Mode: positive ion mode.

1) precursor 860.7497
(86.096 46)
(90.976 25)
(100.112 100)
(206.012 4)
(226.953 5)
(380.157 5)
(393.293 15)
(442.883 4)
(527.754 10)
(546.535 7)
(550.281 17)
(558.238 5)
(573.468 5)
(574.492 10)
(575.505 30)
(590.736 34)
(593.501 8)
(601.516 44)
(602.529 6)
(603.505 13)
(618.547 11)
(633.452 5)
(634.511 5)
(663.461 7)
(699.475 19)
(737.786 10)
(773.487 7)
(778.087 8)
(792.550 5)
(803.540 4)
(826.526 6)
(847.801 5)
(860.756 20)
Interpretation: Fragments with one fitting formula: 100.112 C6H14N+, 86.096 C5H12N+. Commonly read as 86.096 (leucine or isoleucine immonium), though other structures fit.

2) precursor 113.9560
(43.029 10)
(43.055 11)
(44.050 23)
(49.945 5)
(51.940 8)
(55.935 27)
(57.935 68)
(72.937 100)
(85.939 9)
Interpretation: Likely inorganic or metal-containing ion. Estimated probability 0.80.

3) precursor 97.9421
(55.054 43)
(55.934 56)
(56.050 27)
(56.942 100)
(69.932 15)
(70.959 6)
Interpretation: No confident match or formula.

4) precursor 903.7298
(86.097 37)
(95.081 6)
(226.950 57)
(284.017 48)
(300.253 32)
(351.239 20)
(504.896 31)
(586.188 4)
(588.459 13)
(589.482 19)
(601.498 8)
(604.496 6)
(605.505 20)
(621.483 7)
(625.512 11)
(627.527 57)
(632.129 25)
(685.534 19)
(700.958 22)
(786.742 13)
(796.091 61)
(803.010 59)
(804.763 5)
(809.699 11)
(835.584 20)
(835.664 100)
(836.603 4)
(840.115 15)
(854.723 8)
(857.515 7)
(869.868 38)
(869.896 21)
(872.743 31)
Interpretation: Mass differences fit C5H8 to 835.664. Fragments with one fitting formula: 86.097 C5H12N+. Commonly read as 86.097 (leucine or isoleucine immonium), though other structures fit.

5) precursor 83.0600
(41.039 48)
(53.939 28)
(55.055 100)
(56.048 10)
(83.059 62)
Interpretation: Likely formula C4H6N2 ([M+H]+, ion C4H7N2+).

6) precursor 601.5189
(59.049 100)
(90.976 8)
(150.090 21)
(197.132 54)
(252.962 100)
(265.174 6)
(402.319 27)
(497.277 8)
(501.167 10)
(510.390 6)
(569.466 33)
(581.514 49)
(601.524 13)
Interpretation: Mass differences fit HF to 581.514. Fragments with one fitting formula: 59.049 C3H7O+.

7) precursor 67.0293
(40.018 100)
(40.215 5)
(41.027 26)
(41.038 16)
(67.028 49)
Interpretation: Tentative composition C3H3N2+. Possibly formed in the source. Estimated probability 0.84.
Peaks:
- m/z 40.018 C2H2N+ (loss of HCN)
- m/z 67.028 C3H3N2+ (precursor)

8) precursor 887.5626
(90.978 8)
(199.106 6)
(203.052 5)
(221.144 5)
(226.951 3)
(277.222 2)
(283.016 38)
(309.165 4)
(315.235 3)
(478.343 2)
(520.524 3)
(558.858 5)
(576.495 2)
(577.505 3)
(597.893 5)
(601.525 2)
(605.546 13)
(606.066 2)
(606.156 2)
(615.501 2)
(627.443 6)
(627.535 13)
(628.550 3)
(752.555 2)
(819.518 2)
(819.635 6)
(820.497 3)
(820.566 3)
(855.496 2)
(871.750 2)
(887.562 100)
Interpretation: Probably PI 36:1, C45H85O13P, as [M+Na]+. Estimated probability 0.74.
Peaks:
- m/z 90.978 C3NaO2+
- m/z 203.052 C6H12NaO6+
- m/z 615.501 C39H67O5+
- m/z 887.562 C45H85NaO13P+ (precursor)

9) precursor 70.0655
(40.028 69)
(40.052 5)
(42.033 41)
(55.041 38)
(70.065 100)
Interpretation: Tentative composition C4H8N+. Estimated probability 0.68.
Peaks:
- m/z 42.033 C2H4N+ (loss of C2H4)
- m/z 70.065 C4H8N+ (precursor)
Candidates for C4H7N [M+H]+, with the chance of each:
- Butyronitrile, CCCC#N 0.25
- 1-methylcycloprop-2-en-1-amine, CC1(N)C=C1 0.05
- not listed 0.70

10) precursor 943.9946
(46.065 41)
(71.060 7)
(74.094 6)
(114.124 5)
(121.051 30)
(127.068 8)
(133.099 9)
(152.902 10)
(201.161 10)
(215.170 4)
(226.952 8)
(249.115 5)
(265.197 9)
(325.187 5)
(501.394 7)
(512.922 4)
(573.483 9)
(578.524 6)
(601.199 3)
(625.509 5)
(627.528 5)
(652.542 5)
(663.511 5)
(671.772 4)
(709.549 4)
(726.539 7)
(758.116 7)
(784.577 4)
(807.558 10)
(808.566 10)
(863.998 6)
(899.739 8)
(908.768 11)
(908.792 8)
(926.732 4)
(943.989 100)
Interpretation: Fragments with one fitting formula: 71.060 C3H7N2+, 46.065 C2H8N+.

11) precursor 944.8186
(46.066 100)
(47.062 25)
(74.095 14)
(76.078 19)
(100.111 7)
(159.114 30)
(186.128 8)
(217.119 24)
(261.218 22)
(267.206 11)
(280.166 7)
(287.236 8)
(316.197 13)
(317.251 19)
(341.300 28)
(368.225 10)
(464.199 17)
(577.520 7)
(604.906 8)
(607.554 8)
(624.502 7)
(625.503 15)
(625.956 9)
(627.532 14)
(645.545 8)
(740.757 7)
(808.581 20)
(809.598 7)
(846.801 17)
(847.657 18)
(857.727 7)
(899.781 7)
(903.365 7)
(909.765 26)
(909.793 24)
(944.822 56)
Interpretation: Fragments with one fitting formula: 74.095 C4H12N+, 46.066 C2H8N+.

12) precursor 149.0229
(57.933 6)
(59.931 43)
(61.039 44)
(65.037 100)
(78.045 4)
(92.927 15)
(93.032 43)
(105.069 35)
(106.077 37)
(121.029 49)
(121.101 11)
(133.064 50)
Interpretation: Ion formula C8H5O3+; adduct and structure open. Some main peaks are unassigned, so the spectrum may be mixed.

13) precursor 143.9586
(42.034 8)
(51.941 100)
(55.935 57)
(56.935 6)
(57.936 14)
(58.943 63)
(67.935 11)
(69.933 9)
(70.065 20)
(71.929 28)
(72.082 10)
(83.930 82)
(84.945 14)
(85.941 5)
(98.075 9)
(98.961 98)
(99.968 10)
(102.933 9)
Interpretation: Likely inorganic or metal-containing ion. Estimated probability 0.80.

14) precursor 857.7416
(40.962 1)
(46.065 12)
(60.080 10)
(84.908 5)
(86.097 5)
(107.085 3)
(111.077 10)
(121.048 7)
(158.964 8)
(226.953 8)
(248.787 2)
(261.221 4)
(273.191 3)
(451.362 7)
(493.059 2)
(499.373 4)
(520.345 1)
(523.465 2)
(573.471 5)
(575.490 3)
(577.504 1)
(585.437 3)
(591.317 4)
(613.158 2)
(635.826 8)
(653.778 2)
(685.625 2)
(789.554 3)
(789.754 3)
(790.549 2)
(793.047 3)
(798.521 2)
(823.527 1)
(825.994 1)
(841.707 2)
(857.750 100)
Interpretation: Fragments with one fitting formula: 107.085 C8H11+, 86.097 C5H12N+, 60.080 C3H10N+, 46.065 C2H8N+. Commonly read as 86.097 (leucine or isoleucine immonium), though other structures fit.

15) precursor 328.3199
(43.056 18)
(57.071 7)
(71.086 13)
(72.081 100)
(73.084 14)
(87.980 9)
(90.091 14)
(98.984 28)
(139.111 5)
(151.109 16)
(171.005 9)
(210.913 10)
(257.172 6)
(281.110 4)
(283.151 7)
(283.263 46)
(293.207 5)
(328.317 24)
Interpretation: Tentative composition C20H42NO2+. This scan alone may not settle the call. Estimated probability 0.74.
Peaks:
- m/z 57.071 C4H9+
- m/z 71.086 C5H11+
- m/z 72.081 C4H10N+
- m/z 90.091 C4H12NO+
- m/z 139.111 C9H15O+ (loss of C11H27NO)
- m/z 283.263 C18H35O2+ (loss of C2H7N)
- m/z 328.317 C20H42NO2+ (precursor)
Candidates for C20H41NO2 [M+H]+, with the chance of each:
- 2-(dimethylamino)ethyl hexadecanoate, CCCCCCCCCCCCCCCC(=O)OCCN(C)C 0.29
- not listed 0.71

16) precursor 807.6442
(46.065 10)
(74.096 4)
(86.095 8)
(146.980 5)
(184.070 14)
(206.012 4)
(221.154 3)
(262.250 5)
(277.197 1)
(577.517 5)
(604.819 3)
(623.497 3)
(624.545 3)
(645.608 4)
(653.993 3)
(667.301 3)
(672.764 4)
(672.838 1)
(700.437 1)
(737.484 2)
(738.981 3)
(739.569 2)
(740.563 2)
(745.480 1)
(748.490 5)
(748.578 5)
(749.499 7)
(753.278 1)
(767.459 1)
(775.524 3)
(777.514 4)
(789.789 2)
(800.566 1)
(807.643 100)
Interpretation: Fragments with one fitting formula: 74.096 C4H12N+, 46.065 C2H8N+.

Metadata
Sample origin: Homo sapiens
Acquired on: 6545 Q-TOF LC/MS
Project: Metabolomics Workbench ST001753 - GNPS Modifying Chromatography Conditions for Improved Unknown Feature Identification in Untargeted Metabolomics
Keywords: GNPS
